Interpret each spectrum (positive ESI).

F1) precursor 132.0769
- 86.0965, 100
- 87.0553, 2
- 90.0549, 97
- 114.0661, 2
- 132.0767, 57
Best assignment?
Composition C4H10N3O2+; not identified further. tR 73 s.

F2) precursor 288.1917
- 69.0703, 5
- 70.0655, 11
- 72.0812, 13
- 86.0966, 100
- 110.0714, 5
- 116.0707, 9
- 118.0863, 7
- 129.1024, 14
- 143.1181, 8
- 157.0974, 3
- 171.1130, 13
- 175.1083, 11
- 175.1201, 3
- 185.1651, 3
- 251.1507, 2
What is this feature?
Tentatively Ile-Gly-Val, CCC(C)C(N)C(=O)NCC(=O)NC(C(=O)O)C(C)C or a related isomer (C13H25N3O4, [M+H]+). Class: Polypeptides. Estimated probability 0.56. tR 73 s.
Chance of each structure for C13H25N3O4 [M+H]+: Ile-Gly-Val, CCC(C)C(N)C(=O)NCC(=O)NC(C(=O)O)C(C)C 0.56 | Leu-Gly-Val, CC(C)CC(N)C(=O)NCC(=O)NC(C(=O)O)C(C)C 0.06 | none of these 0.38
Peak formulas, by exact mass: 175.1083 C7H15N2O3+ (C6H11NO lost) | 171.1130 C8H15N2O2+ (C5H11NO2 lost) | 143.1181 C7H15N2O+ (C6H11NO3 lost) | 129.1024 C6H13N2O+ (C7H13NO3 lost) | 118.0863 C5H12NO2+ (C8H14N2O2 lost) | 116.0707 C5H10NO2+ (C8H16N2O2 lost) | 110.0714 C5H8N3+ (C8H18O4 lost) | 86.0966 C5H12N+ | 72.0812 C4H10N+ | 70.0655 C4H8N+ | 69.0703 C5H9+

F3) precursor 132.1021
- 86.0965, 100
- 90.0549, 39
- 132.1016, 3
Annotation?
Tentatively Leucine, CC(C)CC(N)C(=O)O or a related isomer (C6H13NO2, [M+H]+). Class: Carboxylic acids and derivatives. Estimated probability 0.55. tR 75 s.
Chance of each structure for C6H13NO2 [M+H]+: Leucine, CC(C)CC(N)C(=O)O 0.55 | Isoleucine, CCC(C)C(N)C(=O)O 0.06 | none of these 0.39
Peak formulas, by exact mass: 132.1016 C6H14NO2+ (precursor) | 90.0549 C3H8NO2+ (C3H6 lost) | 86.0965 C5H12N+ (CH2O2 lost)

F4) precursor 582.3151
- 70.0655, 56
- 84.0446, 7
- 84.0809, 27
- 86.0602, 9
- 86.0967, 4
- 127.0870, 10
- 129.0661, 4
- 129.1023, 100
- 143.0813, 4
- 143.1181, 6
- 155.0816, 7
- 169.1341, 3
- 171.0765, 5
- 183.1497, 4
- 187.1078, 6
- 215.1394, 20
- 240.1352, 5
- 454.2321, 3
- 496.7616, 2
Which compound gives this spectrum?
Small ions: 171.0765 C7H11N2O3+, 155.0816 C7H11N2O2+, 143.1181 C7H15N2O+, 129.1023 C6H13N2O+, 127.0870 C6H11N2O+, 86.0602 C4H8NO+, 84.0809 C5H10N+, 84.0446 C4H6NO+, 70.0655 C4H8N+. Tentative formulas, best first: C30H45N3NaO7+ 0.10. tR 79 s.

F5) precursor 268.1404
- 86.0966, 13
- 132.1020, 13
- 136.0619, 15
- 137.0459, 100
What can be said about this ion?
Ion C11H18N5O3+, likely [M+H]+ of C11H17N5O3; structure open. Class: Carboxylic acids and derivatives. Estimated probability 0.90. tR 87 s.
Peak formulas, by exact mass: 137.0459 C5H5N4O+ (C6H13NO2 lost) | 136.0619 C5H6N5+ (C6H12O3 lost) | 132.1020 C6H14NO2+ (C5H4N4O lost) | 86.0966 C5H12N+ (C6H6N4O3 lost)

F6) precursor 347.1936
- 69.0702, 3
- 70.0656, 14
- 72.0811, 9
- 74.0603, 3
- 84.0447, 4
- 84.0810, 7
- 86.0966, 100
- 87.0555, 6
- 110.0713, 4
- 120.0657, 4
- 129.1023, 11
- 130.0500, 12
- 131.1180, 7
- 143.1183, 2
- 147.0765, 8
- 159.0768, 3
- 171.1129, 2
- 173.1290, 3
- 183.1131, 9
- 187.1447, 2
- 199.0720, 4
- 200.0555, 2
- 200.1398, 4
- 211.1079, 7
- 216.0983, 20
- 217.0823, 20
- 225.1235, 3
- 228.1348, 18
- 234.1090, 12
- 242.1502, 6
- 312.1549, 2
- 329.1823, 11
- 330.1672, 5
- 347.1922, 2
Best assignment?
Tentatively Ile-Asn-Thr, CCC(C)C(N)C(=O)NC(CC(N)=O)C(=O)NC(C(=O)O)C(C)O or a related isomer (C14H26N4O6, [M+H]+). Class: Polypeptides. Estimated probability 0.52. tR 88 s.
Chance of each structure for C14H26N4O6 [M+H]+: Ile-Asn-Thr, CCC(C)C(N)C(=O)NC(CC(N)=O)C(=O)NC(C(=O)O)C(C)O 0.42 | Leu-Asn-Thr, CC(C)CC(N)C(=O)NC(CC(N)=O)C(=O)NC(C(=O)O)C(C)O 0.07 | none of these 0.51
Peak formulas, by exact mass: 347.1922 C14H27N4O6+ (precursor) | 330.1672 C14H24N3O6+ (NH3 lost) | 329.1823 C14H25N4O5+ (H2O lost) | 242.1502 C11H20N3O3+ (C3H7NO3 lost) | 234.1090 C8H16N3O5+ (C6H11NO lost) | 228.1348 C10H18N3O3+ (C4H9NO3 lost) | 217.0823 C8H13N2O5+ (C6H14N2O lost) | 216.0983 C8H14N3O4+ (C6H13NO2 lost) | 211.1079 C10H15N2O3+ (C4H12N2O3 lost) | 199.0720 C8H11N2O4+ (C6H16N2O2 lost) | 183.1131 C9H15N2O2+ (C5H12N2O4 lost) | 147.0765 C5H11N2O3+ | 131.1180 C6H15N2O+ | 130.0500 C5H8NO3+ | 129.1023 C6H13N2O+ | 87.0555 C3H7N2O+ | 86.0966 C5H12N+ | 84.0810 C5H10N+ | 84.0447 C4H6NO+ | 72.0811 C4H10N+ | 70.0656 C4H8N+

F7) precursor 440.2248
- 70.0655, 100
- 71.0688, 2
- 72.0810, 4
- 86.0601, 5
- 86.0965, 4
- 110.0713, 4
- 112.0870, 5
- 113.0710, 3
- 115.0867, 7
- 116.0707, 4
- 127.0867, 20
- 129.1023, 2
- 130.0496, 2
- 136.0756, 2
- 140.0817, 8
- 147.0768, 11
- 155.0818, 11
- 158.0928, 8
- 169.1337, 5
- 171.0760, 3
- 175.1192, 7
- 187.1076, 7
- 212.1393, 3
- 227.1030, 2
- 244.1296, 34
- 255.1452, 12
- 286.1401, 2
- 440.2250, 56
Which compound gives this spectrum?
Ion C18H30N7O6+, likely [M+H]+ of C18H29N7O6; structure open. Class: Polypeptides. A better scan would help confirm this. Estimated probability 0.87. tR 91 s.
Chance of each structure for C18H29N7O6 [M+H]+: N=C(N)NCCCC(NC(=O)C1CCCN1C(=O)CNC(=O)C1CCC(=O)N1)C(=O)O (in silico) 0.13 | none of these 0.87
Peak formulas, by exact mass: 440.2250 C18H30N7O6+ (precursor) | 255.1452 C11H19N4O3+ (C7H11N3O3 lost) | 244.1296 C10H18N3O4+ (C8H12N4O2 lost) | 187.1076 C8H15N2O3+ | 175.1192 C6H15N4O2+ | 169.1337 C9H17N2O+ | 158.0928 C6H12N3O2+ | 155.0818 C7H11N2O2+ | 147.0768 C5H11N2O3+ | 140.0817 C6H10N3O+ | 127.0867 C6H11N2O+ | 116.0707 C5H10NO2+ | 115.0867 C5H11N2O+ | 112.0870 C5H10N3+ | 86.0965 C5H12N+ | 86.0601 C4H8NO+ | 70.0655 C4H8N+

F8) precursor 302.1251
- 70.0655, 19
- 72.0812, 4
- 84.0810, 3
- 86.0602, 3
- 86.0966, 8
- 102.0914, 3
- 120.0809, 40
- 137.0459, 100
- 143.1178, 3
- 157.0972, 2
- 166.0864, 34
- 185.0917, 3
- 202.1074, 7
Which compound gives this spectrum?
Small ions: 137.0459 C5H5N4O+, 120.0809 C8H10N+, 86.0966 C5H12N+, 70.0655 C4H8N+. Tentative formulas, best first: C14H16N5O3+ 0.45. tR 93 s.

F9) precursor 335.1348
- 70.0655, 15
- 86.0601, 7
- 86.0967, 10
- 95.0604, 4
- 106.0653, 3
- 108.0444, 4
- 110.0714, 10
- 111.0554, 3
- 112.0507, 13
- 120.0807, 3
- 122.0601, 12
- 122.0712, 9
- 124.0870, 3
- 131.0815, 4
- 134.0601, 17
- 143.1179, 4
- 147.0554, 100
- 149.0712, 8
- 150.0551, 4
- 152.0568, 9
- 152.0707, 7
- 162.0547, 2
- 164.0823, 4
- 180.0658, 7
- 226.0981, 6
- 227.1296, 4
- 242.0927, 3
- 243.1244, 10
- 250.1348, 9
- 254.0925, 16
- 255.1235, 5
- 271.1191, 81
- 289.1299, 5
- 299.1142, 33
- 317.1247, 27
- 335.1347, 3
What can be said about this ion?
Ion C15H19N4O5+, likely [M+H]+ of C15H18N4O5; structure open. Class: Carboxylic acids and derivatives. Estimated probability 0.74. tR 97 s.
Chance of each structure for C15H18N4O5 [M+H]+: O=Cc1ccc(CO)n1CCC(=O)NC(Cc1cnc[nH]1)C(=O)O (in silico) 0.12 | Cc1ncc(CC(=O)NC(Cc2cnc[nH]2)C(=O)O)c(CO)c1O (in silico) 0.05 | none of these 0.83
Peak formulas, by exact mass: 335.1347 C15H19N4O5+ (precursor) | 317.1247 C15H17N4O4+ (H2O lost) | 299.1142 C15H15N4O3+ (2 H2O lost) | 289.1299 C14H17N4O3+ (CH2O2 lost) | 271.1191 C14H15N4O2+ (CH2O2 + H2O lost) | 254.0925 C14H12N3O2+ (CH7NO3 lost) | 243.1244 C13H15N4O+ (C2H4O4 lost) | 226.0981 C13H12N3O+ (C2H7NO4 lost) | 180.0658 C9H10NO3+ (C6H9N3O2 lost) | 164.0823 C8H10N3O+ (C7H9NO4 lost) | 152.0707 C8H10NO2+ (C7H9N3O3 lost) | 149.0712 C8H9N2O+ (C7H10N2O4 lost) | 147.0554 C8H7N2O+ (C7H12N2O4 lost) | 143.1179 C7H15N2O+ (C8H4N2O4 lost) | 134.0601 C8H8NO+ | 122.0712 C6H8N3+ | 122.0601 C7H8NO+ | 112.0507 C4H6N3O+ | 110.0714 C5H8N3+ | 95.0604 C5H7N2+ | 86.0967 C5H12N+ | 86.0601 C4H8NO+ | 70.0655 C4H8N+

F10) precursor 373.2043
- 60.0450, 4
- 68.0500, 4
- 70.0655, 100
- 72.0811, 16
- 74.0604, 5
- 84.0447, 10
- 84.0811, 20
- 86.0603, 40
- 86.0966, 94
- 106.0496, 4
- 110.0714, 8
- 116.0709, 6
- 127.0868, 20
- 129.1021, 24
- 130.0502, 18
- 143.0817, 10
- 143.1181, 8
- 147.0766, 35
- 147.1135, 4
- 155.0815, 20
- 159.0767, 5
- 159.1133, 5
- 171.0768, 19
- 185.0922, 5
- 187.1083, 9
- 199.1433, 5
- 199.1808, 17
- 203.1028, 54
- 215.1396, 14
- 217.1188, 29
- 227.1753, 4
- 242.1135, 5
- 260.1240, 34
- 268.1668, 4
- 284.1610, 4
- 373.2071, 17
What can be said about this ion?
Small ions: 171.0768 C7H11N2O3+, 159.0767 C6H11N2O3+, 155.0815 C7H11N2O2+, 147.0766 C5H11N2O3+, 143.1181 C7H15N2O+, 143.0817 C6H11N2O2+, 130.0502 C5H8NO3+, 127.0868 C6H11N2O+, 116.0709 C5H10NO2+, 110.0714 C5H8N3+, 86.0966 C5H12N+, 86.0603 C4H8NO+, 84.0811 C5H10N+, 84.0447 C4H6NO+, 72.0811 C4H10N+, 70.0655 C4H8N+. tR 98 s.

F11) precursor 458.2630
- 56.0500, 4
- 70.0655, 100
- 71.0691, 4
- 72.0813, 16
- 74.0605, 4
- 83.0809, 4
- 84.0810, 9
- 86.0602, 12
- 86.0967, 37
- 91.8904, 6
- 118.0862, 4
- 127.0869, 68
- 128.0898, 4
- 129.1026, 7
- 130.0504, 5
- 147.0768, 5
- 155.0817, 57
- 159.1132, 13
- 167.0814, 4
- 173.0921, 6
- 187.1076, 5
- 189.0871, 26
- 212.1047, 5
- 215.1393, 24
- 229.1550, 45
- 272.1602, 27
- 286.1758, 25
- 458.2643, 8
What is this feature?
Small ions: 173.0921 C7H13N2O3+, 159.1132 C7H15N2O2+, 155.0817 C7H11N2O2+, 130.0504 C5H8NO3+, 129.1026 C6H13N2O+, 127.0869 C6H11N2O+, 86.0967 C5H12N+, 86.0602 C4H8NO+, 84.0810 C5H10N+, 72.0813 C4H10N+, 70.0655 C4H8N+. tR 205 s.

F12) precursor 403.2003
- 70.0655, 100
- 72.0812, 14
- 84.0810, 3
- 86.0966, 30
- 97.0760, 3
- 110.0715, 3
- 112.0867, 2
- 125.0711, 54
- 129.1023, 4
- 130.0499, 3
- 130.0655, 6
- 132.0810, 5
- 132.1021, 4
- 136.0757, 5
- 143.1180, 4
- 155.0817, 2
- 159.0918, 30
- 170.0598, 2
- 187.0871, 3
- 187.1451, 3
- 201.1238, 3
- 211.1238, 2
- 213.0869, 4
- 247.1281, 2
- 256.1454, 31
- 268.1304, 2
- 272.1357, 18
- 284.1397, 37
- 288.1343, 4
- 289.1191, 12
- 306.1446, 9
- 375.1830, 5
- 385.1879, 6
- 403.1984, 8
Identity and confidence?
[M+H]+ of C20H26N4O5; probably CC(O)C(NC(=O)C(Cc1c[nH]c2ccccc12)NC(=O)C1CCCN1)C(=O)O or a near isomer. Class: Carboxylic acids and derivatives. Estimated probability 0.76. tR 218 s.
Chance of each structure for C20H26N4O5 [M+H]+: CC(O)C(NC(=O)C(Cc1c[nH]c2ccccc12)NC(=O)C1CCCN1)C(=O)O 0.76 | none of these 0.24
Peak formulas, by exact mass: 403.1984 C20H27N4O5+ (precursor) | 385.1879 C20H25N4O4+ (H2O lost) | 306.1446 C15H20N3O4+ (C5H7NO lost) | 289.1191 C15H17N2O4+ (C5H10N2O lost) | 288.1343 C15H18N3O3+ (C5H9NO2 lost) | 284.1397 C16H18N3O2+ (C4H9NO3 lost) | 256.1454 C15H18N3O+ (C5H9NO4 lost) | 159.0918 C10H11N2+ | 143.1180 C7H15N2O+ | 136.0757 C8H10NO+ | 132.0810 C9H10N+ | 130.0655 C9H8N+ | 129.1023 C6H13N2O+ | 125.0711 C6H9N2O+ | 86.0966 C5H12N+ | 72.0812 C4H10N+ | 70.0655 C4H8N+

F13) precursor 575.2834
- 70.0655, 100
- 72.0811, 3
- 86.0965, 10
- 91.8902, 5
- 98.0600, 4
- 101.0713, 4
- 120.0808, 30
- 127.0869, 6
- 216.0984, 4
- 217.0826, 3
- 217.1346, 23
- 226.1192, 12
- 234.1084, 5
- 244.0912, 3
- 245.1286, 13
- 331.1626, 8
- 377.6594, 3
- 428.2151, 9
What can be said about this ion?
[M+H]+ of C27H38N6O8; probably NC(=O)CCC(NC(=O)C1CCCN1C(=O)C1CCCN1C(=O)C(N)Cc1ccccc1)C(=O)NC(CO)C(=O)O or a near isomer. Class: Polypeptides. Estimated probability 0.73. tR 222 s.
Chance of each structure for C27H38N6O8 [M+H]+: NC(=O)CCC(NC(=O)C1CCCN1C(=O)C1CCCN1C(=O)C(N)Cc1ccccc1)C(=O)NC(CO)C(=O)O 0.73 | none of these 0.27
Peak formulas, by exact mass: 428.2151 C18H30N5O7+ (C9H9NO lost) | 331.1626 C13H23N4O6+ | 245.1286 C14H17N2O2+ | 234.1084 C8H16N3O5+ | 226.1192 C10H16N3O3+ | 217.1346 C13H17N2O+ | 127.0869 C6H11N2O+ | 120.0808 C8H10N+ | 98.0600 C5H8NO+ | 86.0965 C5H12N+ | 70.0655 C4H8N+

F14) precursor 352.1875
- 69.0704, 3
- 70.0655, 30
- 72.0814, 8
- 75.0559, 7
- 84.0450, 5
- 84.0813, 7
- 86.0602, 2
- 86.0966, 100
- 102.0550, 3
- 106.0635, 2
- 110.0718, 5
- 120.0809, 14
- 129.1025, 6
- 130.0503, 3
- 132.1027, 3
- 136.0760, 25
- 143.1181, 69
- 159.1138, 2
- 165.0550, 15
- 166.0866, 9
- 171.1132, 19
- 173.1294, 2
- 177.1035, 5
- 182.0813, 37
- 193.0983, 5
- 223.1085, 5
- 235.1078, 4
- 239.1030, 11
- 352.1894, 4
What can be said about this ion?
Tentatively Gly-Ile-Tyr, CCC(C)C(NC(=O)CN)C(=O)NC(Cc1ccc(O)cc1)C(=O)O or a related isomer (C17H25N3O5, [M+H]+). Estimated probability 0.52. tR 222 s.
Chance of each structure for C17H25N3O5 [M+H]+: Gly-Ile-Tyr, CCC(C)C(NC(=O)CN)C(=O)NC(Cc1ccc(O)cc1)C(=O)O 0.07 | Gly-Leu-Tyr, CC(C)CC(NC(=O)CN)C(=O)NC(Cc1ccc(O)cc1)C(=O)O 0.07 | Leu-Gly-Tyr, CC(C)CC(N)C(=O)NCC(=O)NC(Cc1ccc(O)cc1)C(=O)O 0.06 | Ile-Gly-Tyr, CCC(C)C(N)C(=O)NCC(=O)NC(Cc1ccc(O)cc1)C(=O)O 0.04 | none of these 0.76
Peak formulas, by exact mass: 352.1894 C17H26N3O5+ (precursor) | 239.1030 C11H15N2O4+ (C6H11NO lost) | 223.1085 C11H15N2O3+ (C6H11NO2 lost) | 193.0983 C10H13N2O2+ (C7H13NO3 lost) | 182.0813 C9H12NO3+ (C8H14N2O2 lost) | 171.1132 C8H15N2O2+ (C9H11NO3 lost) | 166.0866 C9H12NO2+ (C8H14N2O3 lost) | 165.0550 C9H9O3+ (C8H17N3O2 lost) | 143.1181 C7H15N2O+ | 136.0760 C8H10NO+ | 129.1025 C6H13N2O+ | 120.0809 C8H10N+ | 110.0718 C5H8N3+ | 86.0966 C5H12N+ | 84.0813 C5H10N+ | 84.0450 C4H6NO+ | 75.0559 C2H7N2O+ | 72.0814 C4H10N+ | 70.0655 C4H8N+

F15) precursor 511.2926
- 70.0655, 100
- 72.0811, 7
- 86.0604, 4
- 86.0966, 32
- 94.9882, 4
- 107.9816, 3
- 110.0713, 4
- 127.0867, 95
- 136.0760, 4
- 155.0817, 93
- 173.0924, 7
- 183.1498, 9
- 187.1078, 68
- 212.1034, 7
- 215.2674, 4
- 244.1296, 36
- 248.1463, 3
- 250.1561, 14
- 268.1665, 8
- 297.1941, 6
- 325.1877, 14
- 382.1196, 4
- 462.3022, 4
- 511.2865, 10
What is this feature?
Small ions: 173.0924 C7H13N2O3+, 155.0817 C7H11N2O2+, 127.0867 C6H11N2O+, 86.0966 C5H12N+, 72.0811 C4H10N+, 70.0655 C4H8N+. Tentative formulas, best first: C28H39N4O5+ 0.09. tR 222 s.

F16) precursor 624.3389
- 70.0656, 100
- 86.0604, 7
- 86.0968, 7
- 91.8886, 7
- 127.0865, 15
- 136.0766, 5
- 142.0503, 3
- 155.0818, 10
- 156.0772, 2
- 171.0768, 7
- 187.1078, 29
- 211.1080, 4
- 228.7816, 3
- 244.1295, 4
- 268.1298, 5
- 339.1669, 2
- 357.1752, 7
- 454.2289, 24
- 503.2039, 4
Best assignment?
Small ions: 171.0768 C7H11N2O3+, 155.0818 C7H11N2O2+, 127.0865 C6H11N2O+, 86.0968 C5H12N+, 86.0604 C4H8NO+, 70.0656 C4H8N+. tR 227 s.

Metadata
Source given for the study: 818|Bacteroides thetaiotaomicron
Instrument: Q Exactive
Preparation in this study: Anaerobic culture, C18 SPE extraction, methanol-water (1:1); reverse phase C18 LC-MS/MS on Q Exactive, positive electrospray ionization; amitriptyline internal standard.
Run details: extract: C18 SPE, methanol-water (1:1); method: C18 reverse phase, positive mode, Q Exactive; medium: PSB; treatment: Beef extract; time: 0 h
Dataset: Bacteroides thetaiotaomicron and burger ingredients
